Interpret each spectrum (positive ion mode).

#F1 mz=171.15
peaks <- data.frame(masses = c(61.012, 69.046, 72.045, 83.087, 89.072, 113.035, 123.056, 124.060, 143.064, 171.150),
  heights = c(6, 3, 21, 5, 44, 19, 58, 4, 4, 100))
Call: By mass alone: 89.072 C3H9N2O+, 83.087 C6H11+, 72.045 C3H6NO+, 69.046 C3H5N2+. tR 1.8 min.

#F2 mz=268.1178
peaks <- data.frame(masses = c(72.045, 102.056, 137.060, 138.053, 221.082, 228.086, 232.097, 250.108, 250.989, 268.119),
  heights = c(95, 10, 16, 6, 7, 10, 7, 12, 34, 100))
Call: By mass alone: 102.056 C4H8NO2+, 72.045 C3H6NO+. tR 1.8 min.

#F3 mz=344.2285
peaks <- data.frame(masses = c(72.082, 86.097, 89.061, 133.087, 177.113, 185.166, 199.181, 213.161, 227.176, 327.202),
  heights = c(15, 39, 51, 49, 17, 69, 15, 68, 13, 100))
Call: By mass alone: 133.087 C6H13O3+, 89.061 C4H9O2+, 86.097 C5H12N+, 72.082 C4H10N+. Often a marker: 133.087 (polyethylene glycol unit), 89.061 (polyethylene glycol unit), 86.097 (leucine or isoleucine immonium); isomers are possible. tR 1.8 min.

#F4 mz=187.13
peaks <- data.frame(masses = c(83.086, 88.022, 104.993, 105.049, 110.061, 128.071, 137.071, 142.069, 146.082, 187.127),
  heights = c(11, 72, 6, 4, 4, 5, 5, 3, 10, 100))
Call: No confident match or formula. tR 1.8 min.

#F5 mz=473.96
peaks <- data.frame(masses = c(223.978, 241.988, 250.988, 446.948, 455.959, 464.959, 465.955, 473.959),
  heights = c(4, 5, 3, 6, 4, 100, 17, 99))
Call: Likely inorganic or metal-containing ion. Estimated probability 0.80. tR 1.9 min.

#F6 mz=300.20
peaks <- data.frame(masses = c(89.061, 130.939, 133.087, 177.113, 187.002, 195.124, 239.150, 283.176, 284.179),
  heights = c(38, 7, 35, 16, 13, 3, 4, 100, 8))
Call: By mass alone: 89.061 C4H9O2+. Often a marker: 89.061 (polyethylene glycol unit); isomers are possible. tR 1.9 min.

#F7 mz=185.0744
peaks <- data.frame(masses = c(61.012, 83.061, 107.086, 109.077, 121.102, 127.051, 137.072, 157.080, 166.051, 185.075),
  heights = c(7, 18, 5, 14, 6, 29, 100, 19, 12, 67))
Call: By mass alone: 121.102 C9H13+, 109.077 C6H9N2+, 107.086 C8H11+, 83.061 C4H7N2+. tR 1.9 min.

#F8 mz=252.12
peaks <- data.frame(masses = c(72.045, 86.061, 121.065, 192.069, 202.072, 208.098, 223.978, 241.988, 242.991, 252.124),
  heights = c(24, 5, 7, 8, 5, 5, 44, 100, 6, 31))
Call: By mass alone: 86.061 C4H8NO+, 72.045 C3H6NO+. tR 2.0 min.

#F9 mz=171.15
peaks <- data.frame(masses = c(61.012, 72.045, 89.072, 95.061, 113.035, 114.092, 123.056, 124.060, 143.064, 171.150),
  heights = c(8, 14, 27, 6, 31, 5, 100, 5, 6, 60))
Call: By mass alone: 89.072 C3H9N2O+, 72.045 C3H6NO+. tR 2.0 min.

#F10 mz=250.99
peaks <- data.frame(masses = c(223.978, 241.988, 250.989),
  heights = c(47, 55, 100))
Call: Likely inorganic or metal-containing ion. Estimated probability 0.80. tR 2.0 min.

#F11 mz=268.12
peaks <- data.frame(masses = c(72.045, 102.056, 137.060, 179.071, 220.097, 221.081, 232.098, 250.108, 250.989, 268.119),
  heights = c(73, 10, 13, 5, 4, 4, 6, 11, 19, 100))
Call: By mass alone: 102.056 C4H8NO2+, 72.045 C3H6NO+. tR 2.0 min.

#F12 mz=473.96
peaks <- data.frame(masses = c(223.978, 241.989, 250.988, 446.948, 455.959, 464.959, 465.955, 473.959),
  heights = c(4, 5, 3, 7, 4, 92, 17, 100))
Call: Likely inorganic or metal-containing ion. Estimated probability 0.80. tR 2.0 min.

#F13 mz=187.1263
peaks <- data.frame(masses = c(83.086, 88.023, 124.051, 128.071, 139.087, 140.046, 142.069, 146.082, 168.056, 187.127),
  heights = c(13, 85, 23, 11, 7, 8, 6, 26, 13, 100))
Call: By mass alone: 83.086 C6H11+. tR 2.1 min.

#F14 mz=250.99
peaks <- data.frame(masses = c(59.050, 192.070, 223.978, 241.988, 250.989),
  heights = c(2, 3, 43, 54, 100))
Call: Likely inorganic or metal-containing ion. Estimated probability 0.80. tR 2.2 min.

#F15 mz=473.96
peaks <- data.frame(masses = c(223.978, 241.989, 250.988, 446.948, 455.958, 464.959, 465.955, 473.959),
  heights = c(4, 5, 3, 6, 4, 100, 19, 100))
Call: Likely inorganic or metal-containing ion. Estimated probability 0.80. tR 2.2 min.

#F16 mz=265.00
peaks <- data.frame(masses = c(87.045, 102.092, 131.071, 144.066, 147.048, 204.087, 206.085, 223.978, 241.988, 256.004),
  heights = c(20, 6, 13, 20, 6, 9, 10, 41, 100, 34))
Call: Unassigned. tR 2.2 min.

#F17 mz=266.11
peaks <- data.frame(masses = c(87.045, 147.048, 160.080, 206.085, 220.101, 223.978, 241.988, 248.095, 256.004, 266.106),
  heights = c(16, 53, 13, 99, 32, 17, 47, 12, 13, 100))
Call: Unassigned. tR 2.3 min.

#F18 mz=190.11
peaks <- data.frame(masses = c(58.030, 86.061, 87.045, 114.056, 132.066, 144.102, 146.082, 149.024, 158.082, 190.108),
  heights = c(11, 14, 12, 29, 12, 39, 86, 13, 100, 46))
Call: By mass alone: 114.056 C5H8NO2+, 87.045 C4H7O2+, 86.061 C4H8NO+. tR 2.3 min.

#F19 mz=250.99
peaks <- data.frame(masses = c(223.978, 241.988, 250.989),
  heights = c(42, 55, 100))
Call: Likely inorganic or metal-containing ion. Estimated probability 0.80. tR 2.3 min.

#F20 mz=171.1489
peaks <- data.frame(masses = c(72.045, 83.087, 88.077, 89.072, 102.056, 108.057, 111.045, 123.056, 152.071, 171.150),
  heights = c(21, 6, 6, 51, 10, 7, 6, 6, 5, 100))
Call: By mass alone: 89.072 C3H9N2O+, 88.077 C4H10NO+, 83.087 C6H11+, 72.045 C3H6NO+. tR 2.3 min.

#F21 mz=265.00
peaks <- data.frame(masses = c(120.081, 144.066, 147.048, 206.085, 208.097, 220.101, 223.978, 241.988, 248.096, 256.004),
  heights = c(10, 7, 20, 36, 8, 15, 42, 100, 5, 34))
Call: No confident match or formula. tR 2.4 min.

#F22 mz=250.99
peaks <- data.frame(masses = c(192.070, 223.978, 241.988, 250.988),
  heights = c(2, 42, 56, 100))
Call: Likely inorganic or metal-containing ion. Estimated probability 0.80. tR 2.5 min.

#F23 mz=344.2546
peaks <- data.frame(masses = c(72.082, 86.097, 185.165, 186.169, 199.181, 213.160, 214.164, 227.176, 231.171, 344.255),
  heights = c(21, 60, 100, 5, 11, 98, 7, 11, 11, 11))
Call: By mass alone: 86.097 C5H12N+, 72.082 C4H10N+. Often a marker: 86.097 (leucine or isoleucine immonium); isomers are possible. tR 2.5 min.

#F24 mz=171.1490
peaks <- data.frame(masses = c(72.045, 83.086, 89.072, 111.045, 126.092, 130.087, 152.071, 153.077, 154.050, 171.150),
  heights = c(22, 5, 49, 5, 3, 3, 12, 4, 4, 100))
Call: By mass alone: 89.072 C3H9N2O+, 83.086 C6H11+, 72.045 C3H6NO+. tR 2.6 min.

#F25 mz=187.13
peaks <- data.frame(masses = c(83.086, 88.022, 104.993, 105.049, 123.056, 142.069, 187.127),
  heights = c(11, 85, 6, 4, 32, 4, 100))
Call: Unknown. tR 2.6 min.

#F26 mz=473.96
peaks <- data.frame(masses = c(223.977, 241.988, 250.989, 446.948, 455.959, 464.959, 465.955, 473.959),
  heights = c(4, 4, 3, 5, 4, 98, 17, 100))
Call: Likely inorganic or metal-containing ion. Estimated probability 0.80. tR 2.6 min.

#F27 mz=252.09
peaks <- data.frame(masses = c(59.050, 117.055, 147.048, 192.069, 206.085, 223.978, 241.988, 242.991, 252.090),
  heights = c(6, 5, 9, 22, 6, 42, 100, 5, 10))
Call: By mass alone: 59.050 C3H7O+. tR 2.6 min.

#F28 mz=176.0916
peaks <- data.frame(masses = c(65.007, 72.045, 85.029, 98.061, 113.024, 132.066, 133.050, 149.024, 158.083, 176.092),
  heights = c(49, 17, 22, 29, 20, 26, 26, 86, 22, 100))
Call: By mass alone: 158.083 C7H12NO3+, 132.066 C5H10NO3+, 98.061 C5H8NO+, 85.029 C4H5O2+, 72.045 C3H6NO+. tR 2.6 min.

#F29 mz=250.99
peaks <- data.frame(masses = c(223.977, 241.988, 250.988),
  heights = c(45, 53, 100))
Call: Likely inorganic or metal-containing ion. Estimated probability 0.80. tR 2.7 min.

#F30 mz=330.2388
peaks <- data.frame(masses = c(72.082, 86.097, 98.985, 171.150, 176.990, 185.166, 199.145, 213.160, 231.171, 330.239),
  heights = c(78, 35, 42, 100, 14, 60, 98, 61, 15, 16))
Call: By mass alone: 86.097 C5H12N+, 72.082 C4H10N+. Often a marker: 86.097 (leucine or isoleucine immonium); isomers are possible. tR 2.7 min.

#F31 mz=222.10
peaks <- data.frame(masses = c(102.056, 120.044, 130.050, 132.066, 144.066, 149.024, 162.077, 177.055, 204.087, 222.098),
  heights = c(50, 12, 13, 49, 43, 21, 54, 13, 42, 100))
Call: By mass alone: 144.066 C6H10NO3+, 102.056 C4H8NO2+. tR 2.7 min.

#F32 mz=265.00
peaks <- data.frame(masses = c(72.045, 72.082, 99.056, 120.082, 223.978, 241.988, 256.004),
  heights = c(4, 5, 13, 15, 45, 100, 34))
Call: Unassigned. tR 2.7 min.

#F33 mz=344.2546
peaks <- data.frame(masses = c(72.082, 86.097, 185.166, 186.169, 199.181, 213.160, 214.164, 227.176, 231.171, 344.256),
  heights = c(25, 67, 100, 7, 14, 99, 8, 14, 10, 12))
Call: By mass alone: 86.097 C5H12N+, 72.082 C4H10N+. Often a marker: 86.097 (leucine or isoleucine immonium); isomers are possible. tR 2.7 min.

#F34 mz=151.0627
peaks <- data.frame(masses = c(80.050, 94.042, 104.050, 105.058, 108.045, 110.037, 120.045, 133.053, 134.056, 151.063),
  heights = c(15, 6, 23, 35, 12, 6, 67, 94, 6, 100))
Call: By mass alone: 108.045 C6H6NO+, 104.050 C7H6N+, 80.050 C5H6N+. tR 2.8 min.

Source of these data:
Organism or sample type: Avena barbata
MS platform: Q Exactive
Preparation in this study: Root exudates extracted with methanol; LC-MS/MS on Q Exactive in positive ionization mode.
Sample: method: positive mode, MS/MS, Q Exactive; extract: methanol; material: root exudate; time: 9 weeks; setting: hydroponic culture
Dataset: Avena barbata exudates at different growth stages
Keywords: Plant exudates, LCMS, Avena
Accession: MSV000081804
